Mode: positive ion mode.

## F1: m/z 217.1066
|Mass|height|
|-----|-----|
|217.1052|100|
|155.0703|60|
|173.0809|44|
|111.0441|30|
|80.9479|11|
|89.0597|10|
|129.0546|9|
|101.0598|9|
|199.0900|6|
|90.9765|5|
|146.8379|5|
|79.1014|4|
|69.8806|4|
Ranked ion formulas (unconfirmed): C10H17O5+ (score 0.53, explains 67%). Top candidate: [M+H]+ of C10H16O5. Under C10H17O5+: fragments: 173.0809 C8H13O4+, 155.0703 C8H11O3+, 129.0546 C6H9O3+, 111.0441 C6H7O2+, 101.0598 C5H9O2+, 89.0597 C4H9O2+. Observed at 392 s.

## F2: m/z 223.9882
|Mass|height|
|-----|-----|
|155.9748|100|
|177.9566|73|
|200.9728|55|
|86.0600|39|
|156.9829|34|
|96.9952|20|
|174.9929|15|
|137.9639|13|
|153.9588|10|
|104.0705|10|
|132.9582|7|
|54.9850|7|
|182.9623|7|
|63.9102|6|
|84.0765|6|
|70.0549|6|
Likely inorganic or metal-containing ion. Estimated probability 0.80. Observed at 393 s.

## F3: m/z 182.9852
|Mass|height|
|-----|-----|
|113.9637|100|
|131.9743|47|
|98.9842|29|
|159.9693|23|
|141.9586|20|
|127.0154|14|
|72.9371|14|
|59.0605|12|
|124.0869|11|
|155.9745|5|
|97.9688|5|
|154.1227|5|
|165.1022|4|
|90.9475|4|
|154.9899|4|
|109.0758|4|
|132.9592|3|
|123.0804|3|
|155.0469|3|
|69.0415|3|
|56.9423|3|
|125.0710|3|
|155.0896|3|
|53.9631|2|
Likely inorganic or metal-containing ion. Estimated probability 0.80. Observed at 394 s.

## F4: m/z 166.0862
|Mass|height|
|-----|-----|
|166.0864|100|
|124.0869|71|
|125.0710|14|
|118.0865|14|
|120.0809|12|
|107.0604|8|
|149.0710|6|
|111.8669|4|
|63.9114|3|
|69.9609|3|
The ion is C9H12NO2+. This scan alone may not settle the call. Observed at 395 s.

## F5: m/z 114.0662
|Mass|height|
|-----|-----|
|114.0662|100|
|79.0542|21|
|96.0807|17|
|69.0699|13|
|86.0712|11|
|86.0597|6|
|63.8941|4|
The ion is C4H8N3O+. This scan alone may not settle the call. Observed at 396 s.

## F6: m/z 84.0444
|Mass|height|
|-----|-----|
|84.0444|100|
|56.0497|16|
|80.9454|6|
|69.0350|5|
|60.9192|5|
Likely formula C4H5NO ([M+H]+, ion C4H6NO+). Observed at 397 s.

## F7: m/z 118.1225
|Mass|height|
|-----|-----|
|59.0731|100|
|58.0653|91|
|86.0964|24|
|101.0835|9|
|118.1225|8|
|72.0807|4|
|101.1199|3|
Likely formula C6H15NO ([M+H]+, ion C6H16NO+). Estimated probability 0.79. Observed at 401 s.
Candidates for C6H16NO [M]+, with the chance of each: 0.12 2-methylcholine, CC(O)C[N+](C)(C)C | 0.04 3-hydroxypropyl(trimethyl)azanium, C[N+](C)(C)CCCO | 0.84 none of these
Peaks: 118.1225 = C6H16NO+ (precursor) | 86.0964 = C5H12N+ (CH4O lost) | 58.0653 = C3H8N+ (C3H8O lost)

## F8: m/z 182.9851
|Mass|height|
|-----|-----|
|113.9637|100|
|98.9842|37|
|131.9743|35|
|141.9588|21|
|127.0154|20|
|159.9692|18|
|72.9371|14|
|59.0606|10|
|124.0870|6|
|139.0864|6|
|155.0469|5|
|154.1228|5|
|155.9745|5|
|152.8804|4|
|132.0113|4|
Likely inorganic or metal-containing ion. Estimated probability 0.80. Observed at 404 s.

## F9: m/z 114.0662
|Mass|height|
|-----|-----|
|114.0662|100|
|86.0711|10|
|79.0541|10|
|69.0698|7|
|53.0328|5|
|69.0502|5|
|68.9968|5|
Likely formula C4H7N3O ([M+H]+, ion C4H8N3O+). Observed at 406 s.

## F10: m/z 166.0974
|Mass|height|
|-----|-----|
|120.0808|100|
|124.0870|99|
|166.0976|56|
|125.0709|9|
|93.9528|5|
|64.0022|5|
Losses from the precursor: C2H2O to 124.0870. Ranked ion formulas (unconfirmed): C8H12N3O+ (score 0.67, explains 83%). Top candidate: [M+H]+ of C8H11N3O. Under C8H12N3O+: fragment formulas: 125.0709 C6H9N2O+, 124.0870 C6H10N3+. Observed at 410 s.

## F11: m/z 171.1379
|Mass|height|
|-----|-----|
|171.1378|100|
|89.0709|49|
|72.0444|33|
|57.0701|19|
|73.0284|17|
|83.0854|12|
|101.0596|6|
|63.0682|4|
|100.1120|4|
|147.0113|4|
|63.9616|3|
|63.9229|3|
Likely formula C10H18O2 ([M+H]+, ion C10H19O2+). Observed at 412 s.

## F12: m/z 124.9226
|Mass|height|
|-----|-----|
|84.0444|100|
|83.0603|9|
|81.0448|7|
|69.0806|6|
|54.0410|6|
Not annotated. Observed at 413 s.

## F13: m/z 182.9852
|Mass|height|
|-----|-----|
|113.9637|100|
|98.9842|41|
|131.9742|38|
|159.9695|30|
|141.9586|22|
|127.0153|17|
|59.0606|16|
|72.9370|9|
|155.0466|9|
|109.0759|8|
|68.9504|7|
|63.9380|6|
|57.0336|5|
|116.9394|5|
Likely inorganic or metal-containing ion. Estimated probability 0.80. Observed at 413 s.

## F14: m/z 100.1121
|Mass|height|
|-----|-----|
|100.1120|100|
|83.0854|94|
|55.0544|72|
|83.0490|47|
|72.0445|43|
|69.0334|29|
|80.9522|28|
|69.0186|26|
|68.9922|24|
The ion is C6H14N+. Observed at 414 s.

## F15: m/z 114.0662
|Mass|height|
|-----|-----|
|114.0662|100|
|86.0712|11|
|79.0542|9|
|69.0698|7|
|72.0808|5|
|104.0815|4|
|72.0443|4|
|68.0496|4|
Tentatively Creatinine, CN1CC(=O)NC1=N (C4H7N3O, [M+H]+). Observed at 415 s.

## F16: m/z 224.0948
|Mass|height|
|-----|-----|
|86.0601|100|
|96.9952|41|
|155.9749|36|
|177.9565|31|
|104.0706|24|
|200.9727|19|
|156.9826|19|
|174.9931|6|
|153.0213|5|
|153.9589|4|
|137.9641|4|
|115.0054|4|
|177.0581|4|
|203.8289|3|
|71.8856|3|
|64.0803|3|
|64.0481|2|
Tentative composition C8H18NO4S+. Estimated probability 0.66. Observed at 420 s.
Peaks: 153.0213 = C4H9O4S+ (C4H9N lost) | 104.0706 = C4H10NO2+ | 96.9952 = CH5O3S+ | 86.0601 = C4H8NO+

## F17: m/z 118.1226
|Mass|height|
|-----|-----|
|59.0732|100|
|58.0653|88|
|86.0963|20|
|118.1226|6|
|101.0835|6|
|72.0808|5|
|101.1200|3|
Likely formula C6H15NO ([M+H]+, ion C6H16NO+). Estimated probability 0.79. Observed at 422 s.
Candidates for C6H16NO [M]+, with the chance of each: 0.12 2-methylcholine, CC(O)C[N+](C)(C)C | 0.04 3-hydroxypropyl(trimethyl)azanium, C[N+](C)(C)CCCO | 0.84 none of these
Peaks: 118.1226 = C6H16NO+ (precursor) | 86.0963 = C5H12N+ (CH4O lost) | 72.0808 = C4H10N+ (C2H6O lost) | 58.0653 = C3H8N+ (C3H8O lost)

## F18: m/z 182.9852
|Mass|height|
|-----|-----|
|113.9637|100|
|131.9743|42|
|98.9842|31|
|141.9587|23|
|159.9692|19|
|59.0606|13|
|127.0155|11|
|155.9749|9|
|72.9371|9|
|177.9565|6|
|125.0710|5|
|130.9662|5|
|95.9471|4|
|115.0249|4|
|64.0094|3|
Likely inorganic or metal-containing ion. Estimated probability 0.80. Observed at 423 s.

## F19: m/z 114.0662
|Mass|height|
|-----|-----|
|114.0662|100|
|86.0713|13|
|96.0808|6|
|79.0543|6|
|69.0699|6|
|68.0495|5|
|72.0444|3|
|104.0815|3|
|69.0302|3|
Likely Creatinine, CN1CC(=O)NC1=N (C4H7N3O, [M+H]+). Observed at 425 s.

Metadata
Sample origin: Komagataella phaffii
Mass spectrometer: Q Exactive HF
Preparation in this study: HILIC separation on ACQUITY UPLC BEH Amide column (2.1 x 150 mm, 1.7 um), 10 mM ammonium formate with 0.125% formic acid, water/acetonitrile gradient; Q Exactive HF data-dependent MS/MS, positive mode.
Method: HILIC BEH Amide, positive mode, Q Exactive HF, ddMS2
Project: Komagataella phaffii metabolites BEH Amide 10mM HCOONH4 17min
